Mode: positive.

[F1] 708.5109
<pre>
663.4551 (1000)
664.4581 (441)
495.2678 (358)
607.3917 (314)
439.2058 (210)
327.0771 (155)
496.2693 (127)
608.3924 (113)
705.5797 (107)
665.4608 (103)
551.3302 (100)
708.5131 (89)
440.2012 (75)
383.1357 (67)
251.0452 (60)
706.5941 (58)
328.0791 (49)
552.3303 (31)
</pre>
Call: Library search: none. Ranked ion formulas (unconfirmed): C37H75NO9P+ 0.09. Losses from the precursor: C2H7N to 663.4551. Elutes at 9.8 min.

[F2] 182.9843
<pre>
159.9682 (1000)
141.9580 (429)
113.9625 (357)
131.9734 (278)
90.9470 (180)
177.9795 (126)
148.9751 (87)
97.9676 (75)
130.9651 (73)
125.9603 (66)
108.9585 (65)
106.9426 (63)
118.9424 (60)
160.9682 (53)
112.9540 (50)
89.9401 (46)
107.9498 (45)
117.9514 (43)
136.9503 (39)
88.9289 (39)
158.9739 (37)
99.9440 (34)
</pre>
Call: Reads as inorganic or metal-containing ion. Elutes at 10.2 min.

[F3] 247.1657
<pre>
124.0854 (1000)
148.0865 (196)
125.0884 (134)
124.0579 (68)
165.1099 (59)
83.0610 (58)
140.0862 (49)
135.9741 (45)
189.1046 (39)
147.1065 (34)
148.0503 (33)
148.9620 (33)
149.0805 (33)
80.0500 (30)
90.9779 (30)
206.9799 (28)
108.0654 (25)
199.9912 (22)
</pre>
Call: Best ion formula, uncertain: C12H19N6+. This scan alone may not settle the call. Elutes at 10.0 min.
Annotated peaks: 148.0865: C8H10N3+ (C4H9N3 lost) | 124.0854: C6H10N3+ | 83.0610: C4H7N2+

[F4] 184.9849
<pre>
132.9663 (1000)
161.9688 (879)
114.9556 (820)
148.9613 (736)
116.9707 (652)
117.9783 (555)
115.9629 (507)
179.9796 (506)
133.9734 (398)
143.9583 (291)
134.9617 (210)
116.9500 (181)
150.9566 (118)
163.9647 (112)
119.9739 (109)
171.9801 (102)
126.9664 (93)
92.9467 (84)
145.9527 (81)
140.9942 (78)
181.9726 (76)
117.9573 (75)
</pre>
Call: Reads as inorganic or metal-containing ion. Elutes at 10.0 min.

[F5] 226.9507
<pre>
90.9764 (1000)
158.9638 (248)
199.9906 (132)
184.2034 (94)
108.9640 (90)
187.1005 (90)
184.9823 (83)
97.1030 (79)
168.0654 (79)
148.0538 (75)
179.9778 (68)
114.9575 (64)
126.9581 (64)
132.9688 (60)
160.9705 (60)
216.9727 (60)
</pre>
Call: Reads as salt cluster ion (C3H3O6Na4+). Elutes at 10.0 min.

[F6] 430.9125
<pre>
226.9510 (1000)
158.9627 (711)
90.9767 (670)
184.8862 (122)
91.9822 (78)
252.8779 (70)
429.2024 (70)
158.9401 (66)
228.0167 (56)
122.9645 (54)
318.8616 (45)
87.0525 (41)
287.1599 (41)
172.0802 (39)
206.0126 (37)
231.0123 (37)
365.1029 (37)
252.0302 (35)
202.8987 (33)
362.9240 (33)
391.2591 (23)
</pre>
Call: Reads as inorganic or metal-containing ion. Elutes at 10.0 min.

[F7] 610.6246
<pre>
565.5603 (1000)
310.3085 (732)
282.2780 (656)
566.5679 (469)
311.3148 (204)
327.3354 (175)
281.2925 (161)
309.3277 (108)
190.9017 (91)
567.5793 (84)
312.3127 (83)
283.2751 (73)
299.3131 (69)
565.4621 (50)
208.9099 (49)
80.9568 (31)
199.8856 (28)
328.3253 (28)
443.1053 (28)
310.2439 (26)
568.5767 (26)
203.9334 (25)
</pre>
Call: Best ion formula, uncertain: C38H80N3O2+. This ion alone may not settle the call. Elutes at 9.6 min.
Annotated peaks: 567.5793: C36H75N2O2+ (C2H5N lost) | 565.5603: C36H73N2O2+ (C2H7N lost) | 327.3354: C20H43N2O+ | 310.3085: C20H40NO+ | 309.3277: C20H41N2+ | 283.2751: C17H35N2O+ | 282.2780: C18H36NO+ | 281.2925: C18H37N2+

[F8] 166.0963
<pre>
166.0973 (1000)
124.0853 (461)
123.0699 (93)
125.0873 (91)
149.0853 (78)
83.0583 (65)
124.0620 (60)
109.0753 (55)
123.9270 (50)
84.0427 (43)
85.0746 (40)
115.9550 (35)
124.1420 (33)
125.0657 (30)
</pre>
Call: C8H12N3O+; most likely C8H11N3O as [M+H]+. No structure assigned. This scan alone may not settle the call. Elutes at 9.6 min.
Annotated peaks: 166.0973: precursor | 124.0853: C6H10N3+ (C2H2O lost) | 109.0753: C6H9N2+ (C2H3NO lost) | 85.0746: C4H9N2+ (C4H3NO lost) | 84.0427: C4H6NO+ (C4H6N2 lost)
Possible structures for C8H11N3O [M+H]+ (probability): N-(2,5-dimethylpyrimidin-4-yl)acetamide, CC(=O)Nc1nc(C)ncc1C (in silico) 0.08 | CC(=O)Nc1cnc(C)nc1C (in silico) 0.04 | CC(=O)Nc1nc(C)cnc1C (in silico) 0.03 | other 0.85

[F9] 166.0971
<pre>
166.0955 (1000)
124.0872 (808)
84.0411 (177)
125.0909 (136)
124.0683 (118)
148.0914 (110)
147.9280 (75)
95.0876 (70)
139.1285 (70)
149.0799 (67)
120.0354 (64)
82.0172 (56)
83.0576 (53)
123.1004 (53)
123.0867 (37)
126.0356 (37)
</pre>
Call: C8H12N3O+; most likely C8H11N3O as [M+H]+. No structure assigned. This scan alone may not settle the call. Elutes at 9.1 min.
Annotated peaks: 166.0955: precursor | 124.0872: C6H10N3+ (C2H2O lost)
Possible structures for C8H11N3O [M+H]+ (probability): CC(=O)Nc1ccc(C)c(N)n1 (in silico) 0.07 | CC(=O)Nc1cc(C)cc(N)n1 (in silico) 0.03 | CC(=O)Nc1nc(N)ccc1C (in silico) 0.03 | other 0.87

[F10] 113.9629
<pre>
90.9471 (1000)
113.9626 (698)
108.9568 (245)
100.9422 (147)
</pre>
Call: Reads as iron adduct ion (FeC2H4NO+). This scan alone may not settle the call. Elutes at 10.2 min.

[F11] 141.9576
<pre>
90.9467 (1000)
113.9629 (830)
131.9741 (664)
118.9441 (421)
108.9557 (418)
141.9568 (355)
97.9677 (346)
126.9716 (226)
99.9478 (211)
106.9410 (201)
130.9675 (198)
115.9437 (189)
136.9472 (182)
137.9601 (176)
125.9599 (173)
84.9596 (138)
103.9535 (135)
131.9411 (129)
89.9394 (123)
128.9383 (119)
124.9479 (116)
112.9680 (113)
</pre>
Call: Reads as inorganic or metal-containing ion. Elutes at 10.1 min.

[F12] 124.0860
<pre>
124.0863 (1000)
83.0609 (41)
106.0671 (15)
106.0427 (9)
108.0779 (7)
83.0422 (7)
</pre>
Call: Composition C6H10N3+; not identified further. This scan alone may not settle the call. Elutes at 8.9 min.
Annotated peaks: 124.0863: precursor | 83.0609: C4H7N2+ (C2H3N lost)

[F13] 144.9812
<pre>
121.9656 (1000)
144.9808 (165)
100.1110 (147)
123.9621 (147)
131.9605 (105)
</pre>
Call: Reads as inorganic or metal-containing ion. Elutes at 10.0 min.

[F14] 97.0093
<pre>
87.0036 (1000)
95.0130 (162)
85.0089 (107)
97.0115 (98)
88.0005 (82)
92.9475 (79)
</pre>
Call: Best ion formula, uncertain: C2H3F2O2+. Much of the strong signal is not assigned to this ion. Elutes at 10.0 min.

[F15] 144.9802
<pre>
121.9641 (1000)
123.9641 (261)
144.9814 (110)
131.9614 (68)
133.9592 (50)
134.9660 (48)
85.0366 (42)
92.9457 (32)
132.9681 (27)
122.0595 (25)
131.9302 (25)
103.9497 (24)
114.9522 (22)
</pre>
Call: Reads as inorganic or metal-containing ion. Elutes at 9.5 min.

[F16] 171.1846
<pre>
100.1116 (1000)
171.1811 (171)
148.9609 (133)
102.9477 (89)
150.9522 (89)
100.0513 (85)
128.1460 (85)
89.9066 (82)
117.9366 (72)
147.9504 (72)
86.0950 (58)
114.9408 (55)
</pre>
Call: C10H23N2+; most likely C10H22N2 as [M+H]+. No structure assigned. This scan alone may not settle the call. Elutes at 10.0 min.
Annotated peaks: 100.1116: C6H14N+ (C4H9N lost) | 86.0950: C5H12N+ (C5H11N lost)

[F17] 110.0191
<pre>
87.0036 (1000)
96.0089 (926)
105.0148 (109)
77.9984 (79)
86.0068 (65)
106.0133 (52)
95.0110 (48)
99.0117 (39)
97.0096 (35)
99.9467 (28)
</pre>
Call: Reads as magnesium adduct ion (MgC2H7O2Na+). Elutes at 10.1 min.

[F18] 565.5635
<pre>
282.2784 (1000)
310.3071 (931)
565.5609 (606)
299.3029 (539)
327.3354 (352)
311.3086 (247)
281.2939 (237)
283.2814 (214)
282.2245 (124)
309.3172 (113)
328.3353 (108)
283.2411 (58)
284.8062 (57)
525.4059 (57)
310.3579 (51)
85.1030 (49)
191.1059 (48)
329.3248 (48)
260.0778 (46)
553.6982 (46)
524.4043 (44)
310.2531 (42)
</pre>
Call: [M+H]+ of C36H72N2O2; probably N-[2-(hexadecanoylamino)ethyl]octadecanamide, CCCCCCCCCCCCCCCCCC(=O)NCCNC(=O)CCCCCCCCCCCCCCC or a near isomer. Likely class: Fatty Acyls. This scan alone may not settle the call. Elutes at 9.5 min.
Annotated peaks: 565.5609: precursor | 327.3354: C20H43N2O+ | 310.3071: C20H40NO+ | 309.3172: C21H41O+ | 299.3029: C18H39N2O+ | 283.2411: C21H31+ | 282.2784: C18H36NO+ | 281.2939: C18H37N2+
Possible structures for C36H72N2O2 [M+H]+ (probability): N-[2-(hexadecanoylamino)ethyl]octadecanamide, CCCCCCCCCCCCCCCCCC(=O)NCCNC(=O)CCCCCCCCCCCCCCC 0.72 | other 0.28

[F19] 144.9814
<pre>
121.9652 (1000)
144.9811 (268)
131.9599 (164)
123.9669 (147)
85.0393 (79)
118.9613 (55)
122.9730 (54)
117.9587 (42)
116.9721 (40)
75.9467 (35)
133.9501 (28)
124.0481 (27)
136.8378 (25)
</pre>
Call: Reads as inorganic or metal-containing ion. This scan alone may not settle the call. Elutes at 8.9 min.

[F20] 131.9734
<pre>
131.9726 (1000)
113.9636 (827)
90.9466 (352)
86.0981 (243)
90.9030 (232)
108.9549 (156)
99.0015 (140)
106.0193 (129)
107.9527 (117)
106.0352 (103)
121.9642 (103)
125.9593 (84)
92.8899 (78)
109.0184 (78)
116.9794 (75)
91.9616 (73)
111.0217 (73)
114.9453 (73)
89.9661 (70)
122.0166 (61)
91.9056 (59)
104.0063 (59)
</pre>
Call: Reads as inorganic or metal-containing ion. Elutes at 10.1 min.

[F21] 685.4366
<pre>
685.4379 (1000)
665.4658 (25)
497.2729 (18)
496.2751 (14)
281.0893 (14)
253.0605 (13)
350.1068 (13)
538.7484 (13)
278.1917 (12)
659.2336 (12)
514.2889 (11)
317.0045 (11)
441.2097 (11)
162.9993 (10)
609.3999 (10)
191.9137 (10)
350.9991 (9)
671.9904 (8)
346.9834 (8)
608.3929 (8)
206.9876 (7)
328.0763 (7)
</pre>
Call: Best ion formula, uncertain: C42H63NaO4P+. This ion alone may not settle the call. Elutes at 9.9 min.

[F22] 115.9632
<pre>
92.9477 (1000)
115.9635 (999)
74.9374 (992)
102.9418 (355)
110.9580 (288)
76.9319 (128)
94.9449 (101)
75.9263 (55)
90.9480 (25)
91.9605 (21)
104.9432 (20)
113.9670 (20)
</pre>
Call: Reads as inorganic or metal-containing ion. Elutes at 10.0 min.

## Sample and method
Species named by the depositors: Escherichia coli
Mass spectrometer: maXis 4G
Extract: solid-phase extraction, methanol eluate
Material: culture supernatant
Medium: tryptic soy broth
Study: AMG Bloom Attack
Accession: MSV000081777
